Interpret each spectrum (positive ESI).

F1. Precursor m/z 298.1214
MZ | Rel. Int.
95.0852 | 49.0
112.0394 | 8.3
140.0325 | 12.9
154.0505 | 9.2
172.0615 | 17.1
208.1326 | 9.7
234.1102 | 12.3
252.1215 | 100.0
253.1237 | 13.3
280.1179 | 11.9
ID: Candidate ion formulas, none certain: C14H21NO4P+ (score 0.29, explains 85%). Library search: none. RT 196 s.

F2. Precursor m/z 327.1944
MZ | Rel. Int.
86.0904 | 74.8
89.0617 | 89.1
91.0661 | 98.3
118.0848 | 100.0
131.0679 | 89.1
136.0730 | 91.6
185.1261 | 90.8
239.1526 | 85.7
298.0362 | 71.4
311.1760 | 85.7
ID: Low-mass fragments fit 118.0848 C5H12NO2+, 89.0617 C4H9O2+. Possible markers: 89.0617 (polyethylene glycol unit). Formula: undetermined. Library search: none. RT 142 s.

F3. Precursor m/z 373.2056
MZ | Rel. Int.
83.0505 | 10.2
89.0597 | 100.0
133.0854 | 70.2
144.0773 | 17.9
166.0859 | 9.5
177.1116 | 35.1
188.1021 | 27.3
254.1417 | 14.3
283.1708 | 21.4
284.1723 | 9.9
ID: Best ion formula, uncertain: C15H33O10+. A better scan would help confirm this. (p = 0.75). RT 189 s.
Peaks: 177.1116 = C8H17O4+; 133.0854 = C6H13O3+; 89.0597 = C4H9O2+; 83.0505 = C5H7O+

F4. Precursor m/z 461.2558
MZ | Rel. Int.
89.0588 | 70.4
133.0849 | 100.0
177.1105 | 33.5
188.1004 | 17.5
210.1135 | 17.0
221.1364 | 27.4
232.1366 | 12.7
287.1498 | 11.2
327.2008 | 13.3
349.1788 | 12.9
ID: Low-mass fragments fit 89.0588 C4H9O2+. Possible markers: 89.0588 (polyethylene glycol unit). Formula: undetermined. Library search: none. RT 202 s.

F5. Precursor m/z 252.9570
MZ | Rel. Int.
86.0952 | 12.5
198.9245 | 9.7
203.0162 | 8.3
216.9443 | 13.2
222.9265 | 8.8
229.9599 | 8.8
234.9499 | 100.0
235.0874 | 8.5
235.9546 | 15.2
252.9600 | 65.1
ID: Likely inorganic or metal-containing ion. (p = 0.80). RT 144 s.

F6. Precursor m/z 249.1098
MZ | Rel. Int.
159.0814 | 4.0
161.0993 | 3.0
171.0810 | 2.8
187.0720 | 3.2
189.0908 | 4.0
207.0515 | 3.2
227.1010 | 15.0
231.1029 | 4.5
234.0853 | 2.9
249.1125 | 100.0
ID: Best ion formula, uncertain: C14H17O4+. A better scan would help confirm this. RT 163 s.

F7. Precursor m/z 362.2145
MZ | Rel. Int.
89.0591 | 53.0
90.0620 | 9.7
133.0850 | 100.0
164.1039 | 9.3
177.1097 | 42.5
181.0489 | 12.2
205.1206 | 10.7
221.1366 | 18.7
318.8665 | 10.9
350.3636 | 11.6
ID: Low-mass fragments fit 89.0591 C4H9O2+. Possible markers: 89.0591 (polyethylene glycol unit). Formula: undetermined. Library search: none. RT 190 s.

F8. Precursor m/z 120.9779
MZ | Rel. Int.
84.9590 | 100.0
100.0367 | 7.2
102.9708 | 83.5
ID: Likely inorganic or metal-containing ion. A better scan would help confirm this. (p = 0.76). RT 184 s.

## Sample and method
Organism: Homo sapiens
Mass spectrometer: maXis
Run details: material: facial skin swab; extract: ethanol-water 1:1; method: C18 reverse phase, ESI positive, maXis; clinical group: healthy
Study: Shiseido skin samples
MassIVE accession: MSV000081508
